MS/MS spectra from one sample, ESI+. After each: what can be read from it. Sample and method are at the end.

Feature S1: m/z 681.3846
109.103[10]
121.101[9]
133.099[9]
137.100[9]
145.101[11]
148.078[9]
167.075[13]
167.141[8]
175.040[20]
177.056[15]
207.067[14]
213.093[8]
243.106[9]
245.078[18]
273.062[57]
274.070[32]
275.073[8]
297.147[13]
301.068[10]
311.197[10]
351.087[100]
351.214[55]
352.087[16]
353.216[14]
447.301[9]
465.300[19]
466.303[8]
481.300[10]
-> Fragments with one fitting formula: 121.101 C9H13+. Retention time: 4.1 min.

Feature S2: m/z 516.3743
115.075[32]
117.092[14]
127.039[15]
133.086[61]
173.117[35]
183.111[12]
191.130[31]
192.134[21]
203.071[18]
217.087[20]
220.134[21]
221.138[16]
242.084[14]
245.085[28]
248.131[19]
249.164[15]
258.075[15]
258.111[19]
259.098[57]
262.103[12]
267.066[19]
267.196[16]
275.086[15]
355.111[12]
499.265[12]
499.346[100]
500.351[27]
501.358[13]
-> Fragments with one fitting formula: 133.086 C6H13O3+, 127.039 C6H7O3+, 117.092 C6H13O2+. Possible markers: 133.086 (polyethylene glycol unit). Retention time: 3.9 min.

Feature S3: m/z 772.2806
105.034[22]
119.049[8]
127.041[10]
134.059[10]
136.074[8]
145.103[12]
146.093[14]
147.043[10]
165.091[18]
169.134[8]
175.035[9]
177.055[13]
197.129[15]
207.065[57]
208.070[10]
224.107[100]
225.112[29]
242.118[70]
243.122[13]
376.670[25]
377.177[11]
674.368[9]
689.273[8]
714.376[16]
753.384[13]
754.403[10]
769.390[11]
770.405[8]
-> Fragments with one fitting formula: 169.134 C9H17N2O+, 119.049 C8H7O+. Retention time: 3.6 min.

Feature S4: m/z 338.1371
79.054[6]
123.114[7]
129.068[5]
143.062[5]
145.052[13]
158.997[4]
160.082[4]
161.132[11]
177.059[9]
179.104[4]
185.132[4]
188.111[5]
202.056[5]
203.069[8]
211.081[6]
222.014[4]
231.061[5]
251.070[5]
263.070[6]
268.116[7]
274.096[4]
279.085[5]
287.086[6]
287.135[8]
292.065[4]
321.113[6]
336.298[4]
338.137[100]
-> Best ion formula, uncertain: C18H21NNaO4+. Retention time: 3.6 min.

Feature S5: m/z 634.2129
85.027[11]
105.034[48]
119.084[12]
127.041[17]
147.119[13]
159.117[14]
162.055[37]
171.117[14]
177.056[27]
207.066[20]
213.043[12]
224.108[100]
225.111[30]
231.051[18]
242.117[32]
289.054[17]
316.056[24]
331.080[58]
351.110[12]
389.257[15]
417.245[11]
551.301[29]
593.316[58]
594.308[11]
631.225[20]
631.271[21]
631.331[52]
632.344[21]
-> Best ion formula, uncertain: C30H36NO14+. Retention time: 3.4 min.

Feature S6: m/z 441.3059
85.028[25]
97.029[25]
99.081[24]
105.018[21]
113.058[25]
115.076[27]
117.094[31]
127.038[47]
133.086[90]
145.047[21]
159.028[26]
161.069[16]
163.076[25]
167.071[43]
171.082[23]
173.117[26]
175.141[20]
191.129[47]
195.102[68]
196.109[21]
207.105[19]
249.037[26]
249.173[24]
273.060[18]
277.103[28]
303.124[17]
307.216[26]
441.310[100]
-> Fragments with one fitting formula: 173.117 C9H17O3+, 133.086 C6H13O3+, 105.018 C3H5O4+, 99.081 C6H11O+. Possible markers: 133.086 (polyethylene glycol unit). Retention time: 3.4 min.

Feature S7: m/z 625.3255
105.037[10]
121.066[8] <C8H9O+>
160.074[11] <C8H11NNaO+>
177.038[8] <C4H10NaO6+>
207.065[17] <C11H11O4+>
228.911[12]
243.101[63] <C15H15O3+>
244.108[17] <C13H17NaO3+•>
265.946[10]
269.157[14]
273.064[8] <C15H10N2NaO2+>
285.172[11] <C18H23NO2+•>
286.050[10]
288.097[11] <C14H17NaO5+•>
301.069[33] <C14H14NaO6+>
308.091[8] <C18H14NO4+>
311.949[12]
324.158[99] <C18H23NNaO3+>
325.161[41]
364.157[11]
369.135[8]
393.978[8]
413.976[12]
416.220[17] <C25H31NNaO3+>
539.995[9]
584.257[9]
622.028[100]
623.025[12]
-> Best ion formula, uncertain: C36H46N2NaO6+. This ion alone may not settle the call. (p = 0.54). Retention time: 4.5 min.

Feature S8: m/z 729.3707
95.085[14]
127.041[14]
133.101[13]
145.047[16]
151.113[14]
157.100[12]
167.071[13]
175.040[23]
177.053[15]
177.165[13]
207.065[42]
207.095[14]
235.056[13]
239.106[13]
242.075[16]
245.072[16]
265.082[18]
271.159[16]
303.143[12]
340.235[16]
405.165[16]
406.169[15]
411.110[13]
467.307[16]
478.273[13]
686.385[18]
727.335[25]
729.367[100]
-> Fragments with one fitting formula: 133.101 C10H13+, 95.085 C7H11+. Retention time: 4.4 min.

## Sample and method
Species: Citrus sinensis
Acquired on: maXis 4G
Preparation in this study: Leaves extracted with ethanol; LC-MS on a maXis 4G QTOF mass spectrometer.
Material: leaf
Method: maXis 4G LC-MS
Extract: ethanol
Title: UCR citrus survivor study orchard samples 2018
Repository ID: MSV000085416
